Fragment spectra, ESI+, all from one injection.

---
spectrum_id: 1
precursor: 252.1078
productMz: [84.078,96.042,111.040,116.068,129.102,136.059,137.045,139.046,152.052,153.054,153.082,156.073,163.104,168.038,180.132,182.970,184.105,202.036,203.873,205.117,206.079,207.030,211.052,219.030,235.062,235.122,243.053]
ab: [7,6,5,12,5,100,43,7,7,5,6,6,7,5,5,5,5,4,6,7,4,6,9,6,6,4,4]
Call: Ion C10H14N5O3+, likely [M+H]+ of C10H13N5O3; structure open. Likely class: Imidazopyrimidines. This scan alone may not settle the call. Confidence 0.85. tR 0.4 min.
Structure candidates for C10H13N5O3 [M+H]+, most likely first: cordycepin, Nc1ncnc2c1ncn2C1OC(CO)CC1O (0.12); 5'-deoxyadenosine, CC1OC(n2cnc3c(N)ncnc32)C(O)C1O (0.04); Oxetanocin A, Nc1ncnc2c1ncn2C1OC(CO)C1CO (0.03); none of these (0.81)

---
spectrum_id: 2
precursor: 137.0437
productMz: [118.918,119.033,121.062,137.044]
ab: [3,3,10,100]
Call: Tentative composition C4H9O5+. tR 0.5 min.

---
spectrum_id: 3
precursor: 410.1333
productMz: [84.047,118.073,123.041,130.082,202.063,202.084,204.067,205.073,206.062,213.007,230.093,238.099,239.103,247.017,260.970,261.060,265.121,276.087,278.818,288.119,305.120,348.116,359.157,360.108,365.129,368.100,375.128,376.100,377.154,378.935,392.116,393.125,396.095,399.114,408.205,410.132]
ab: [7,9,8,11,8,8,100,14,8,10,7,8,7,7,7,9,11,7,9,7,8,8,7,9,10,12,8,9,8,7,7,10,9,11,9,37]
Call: Ranked ion formulas (unconfirmed): C19H19F3N3O4+ (score 0.23, explains 73%). tR 0.6 min.

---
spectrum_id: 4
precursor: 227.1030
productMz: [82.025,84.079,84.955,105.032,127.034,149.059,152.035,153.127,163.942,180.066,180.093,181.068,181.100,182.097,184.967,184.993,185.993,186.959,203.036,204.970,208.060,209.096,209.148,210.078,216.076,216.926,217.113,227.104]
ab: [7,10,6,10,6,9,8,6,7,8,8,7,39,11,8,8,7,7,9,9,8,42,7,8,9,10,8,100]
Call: Tentative composition C10H15N2O4+. This scan alone may not settle the call. tR 0.7 min.

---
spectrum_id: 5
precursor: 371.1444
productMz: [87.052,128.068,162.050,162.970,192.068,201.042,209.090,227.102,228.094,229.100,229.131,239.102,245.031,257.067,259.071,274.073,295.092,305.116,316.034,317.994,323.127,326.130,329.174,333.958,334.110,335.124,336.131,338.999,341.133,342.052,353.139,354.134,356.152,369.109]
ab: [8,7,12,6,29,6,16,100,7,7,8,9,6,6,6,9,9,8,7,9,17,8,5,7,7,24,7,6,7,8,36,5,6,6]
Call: Mass differences fit 2 H2O to 335.124, C6H10O5 to 209.090. tR 0.9 min.

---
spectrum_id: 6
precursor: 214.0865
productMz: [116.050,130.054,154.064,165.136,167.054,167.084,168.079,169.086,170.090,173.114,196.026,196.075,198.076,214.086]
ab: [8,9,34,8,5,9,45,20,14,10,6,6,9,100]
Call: Main product ions: 168.079 C12H10N+, 154.064 C11H8N+. Ion C13H12NO2+, likely [M+H]+ of C13H11NO2; structure open. Confidence 0.88. tR 2.2 min.

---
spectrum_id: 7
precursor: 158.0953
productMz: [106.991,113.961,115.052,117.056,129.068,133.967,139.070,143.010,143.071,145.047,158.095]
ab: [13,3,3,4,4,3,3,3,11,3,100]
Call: Tentative composition C11H12N+. This scan alone may not settle the call. tR 2.2 min.

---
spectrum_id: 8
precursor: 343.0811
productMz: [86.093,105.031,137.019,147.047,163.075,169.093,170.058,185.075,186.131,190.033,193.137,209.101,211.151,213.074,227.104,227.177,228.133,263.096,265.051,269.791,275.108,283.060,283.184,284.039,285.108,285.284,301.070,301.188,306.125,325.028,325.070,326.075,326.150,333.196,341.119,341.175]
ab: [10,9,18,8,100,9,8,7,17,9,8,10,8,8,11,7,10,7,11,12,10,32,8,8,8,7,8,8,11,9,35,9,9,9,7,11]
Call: Tentative composition C18H15O7+. Confidence 0.51. tR 2.2 min.

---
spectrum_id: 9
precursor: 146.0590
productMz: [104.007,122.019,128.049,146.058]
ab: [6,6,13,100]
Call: Tentative composition C9H8NO+. Possibly formed in the source. Confidence 0.52. tR 2.4 min.

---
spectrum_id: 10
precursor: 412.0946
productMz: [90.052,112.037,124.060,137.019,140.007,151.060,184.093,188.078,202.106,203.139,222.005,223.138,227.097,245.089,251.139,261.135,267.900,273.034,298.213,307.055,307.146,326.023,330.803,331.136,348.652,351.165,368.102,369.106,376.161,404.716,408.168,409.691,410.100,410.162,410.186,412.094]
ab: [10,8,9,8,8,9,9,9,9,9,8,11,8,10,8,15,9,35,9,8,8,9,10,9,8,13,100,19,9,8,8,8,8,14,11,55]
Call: [M+Na]+ of C18H19N3O5S; a weak lead is cefprozil, CC=CC1=C(C(=O)O)N2C(=O)C(NC(=O)C(N)c3ccc(O)cc3)C2SC1 or something close to it. This ion alone may not settle the call. Confidence 0.70. tR 2.6 min.

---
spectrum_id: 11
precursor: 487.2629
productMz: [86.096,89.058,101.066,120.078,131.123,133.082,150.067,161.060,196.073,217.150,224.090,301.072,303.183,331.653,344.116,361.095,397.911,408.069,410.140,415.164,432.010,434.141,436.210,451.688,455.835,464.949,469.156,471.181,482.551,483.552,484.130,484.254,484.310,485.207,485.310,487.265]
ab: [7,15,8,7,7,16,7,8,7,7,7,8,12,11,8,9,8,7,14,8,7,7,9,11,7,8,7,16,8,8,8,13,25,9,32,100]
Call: Small ions: 89.058 C4H9O2+, 86.096 C5H12N+. tR 2.8 min.

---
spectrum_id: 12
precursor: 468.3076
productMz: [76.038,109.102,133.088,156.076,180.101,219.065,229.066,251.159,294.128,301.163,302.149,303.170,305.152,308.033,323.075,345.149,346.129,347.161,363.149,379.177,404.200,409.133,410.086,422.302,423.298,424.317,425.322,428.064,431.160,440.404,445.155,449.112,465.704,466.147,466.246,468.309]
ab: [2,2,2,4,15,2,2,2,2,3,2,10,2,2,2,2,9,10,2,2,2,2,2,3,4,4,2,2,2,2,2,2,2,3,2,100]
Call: Mass differences fit CO2 to 424.317, CH2O2 to 422.302. Small ions: 109.102 C8H13+, 76.038 C2H6NO2+. tR 3.0 min.

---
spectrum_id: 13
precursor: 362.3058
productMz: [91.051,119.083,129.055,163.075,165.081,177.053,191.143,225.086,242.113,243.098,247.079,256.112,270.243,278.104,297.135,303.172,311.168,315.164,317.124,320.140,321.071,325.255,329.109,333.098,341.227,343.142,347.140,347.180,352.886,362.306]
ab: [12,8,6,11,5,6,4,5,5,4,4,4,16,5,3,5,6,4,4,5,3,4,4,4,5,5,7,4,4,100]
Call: Fragment formulas: 270.243 C16H32NO2+, 191.143 C13H19O+, 163.075 C10H11O2+. Tentative composition C23H40NO2+. tR 3.7 min.

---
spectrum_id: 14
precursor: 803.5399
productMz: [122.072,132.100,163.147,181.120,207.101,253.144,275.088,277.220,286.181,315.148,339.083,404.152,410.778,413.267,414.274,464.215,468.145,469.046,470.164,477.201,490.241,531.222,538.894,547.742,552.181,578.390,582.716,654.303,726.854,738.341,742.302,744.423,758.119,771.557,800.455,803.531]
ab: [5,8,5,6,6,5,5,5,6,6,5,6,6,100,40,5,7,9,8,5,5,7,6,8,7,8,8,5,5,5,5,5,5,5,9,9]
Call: Tentative composition C48H76NaO8+. Confidence 0.60. tR 4.0 min.

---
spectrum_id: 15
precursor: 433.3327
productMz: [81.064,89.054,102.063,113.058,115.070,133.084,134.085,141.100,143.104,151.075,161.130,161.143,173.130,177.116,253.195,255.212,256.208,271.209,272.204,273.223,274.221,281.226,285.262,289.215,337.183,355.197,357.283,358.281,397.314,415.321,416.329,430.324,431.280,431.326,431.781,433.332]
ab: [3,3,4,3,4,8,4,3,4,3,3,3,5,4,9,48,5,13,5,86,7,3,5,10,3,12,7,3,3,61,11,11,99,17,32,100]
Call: Tentative composition C27H45O4+. This scan alone may not settle the call. tR 4.8 min.

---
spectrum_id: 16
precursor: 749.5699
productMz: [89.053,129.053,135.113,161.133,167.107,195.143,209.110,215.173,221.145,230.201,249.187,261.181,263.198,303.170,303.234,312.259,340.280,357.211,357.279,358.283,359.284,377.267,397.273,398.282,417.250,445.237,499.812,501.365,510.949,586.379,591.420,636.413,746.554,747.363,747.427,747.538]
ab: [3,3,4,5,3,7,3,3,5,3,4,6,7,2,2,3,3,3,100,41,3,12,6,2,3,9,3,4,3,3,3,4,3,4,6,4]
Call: Tentative composition C48H77O6+. Confidence 0.63. tR 5.0 min.

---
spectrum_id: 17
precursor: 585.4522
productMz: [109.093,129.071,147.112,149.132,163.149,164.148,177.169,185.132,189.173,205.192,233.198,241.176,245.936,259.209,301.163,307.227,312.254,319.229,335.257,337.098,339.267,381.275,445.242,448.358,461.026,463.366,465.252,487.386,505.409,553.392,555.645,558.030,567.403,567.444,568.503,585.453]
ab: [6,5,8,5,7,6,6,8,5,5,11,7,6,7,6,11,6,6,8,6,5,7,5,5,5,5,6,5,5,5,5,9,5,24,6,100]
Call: Mass differences fit H2O to 567.444. tR 5.9 min.

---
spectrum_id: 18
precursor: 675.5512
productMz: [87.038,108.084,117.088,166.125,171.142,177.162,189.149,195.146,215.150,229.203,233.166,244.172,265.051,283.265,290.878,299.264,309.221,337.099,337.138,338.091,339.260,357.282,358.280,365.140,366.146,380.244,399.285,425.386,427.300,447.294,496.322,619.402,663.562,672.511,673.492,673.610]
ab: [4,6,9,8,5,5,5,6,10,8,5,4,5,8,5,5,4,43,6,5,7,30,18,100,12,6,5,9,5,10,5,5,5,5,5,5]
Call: Tentative composition C42H75O6+. This scan alone may not settle the call. tR 6.3 min.

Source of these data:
Sample origin: Homo sapiens
Acquired on: maXis
Run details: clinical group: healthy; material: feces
Dataset: DrugMetabolism
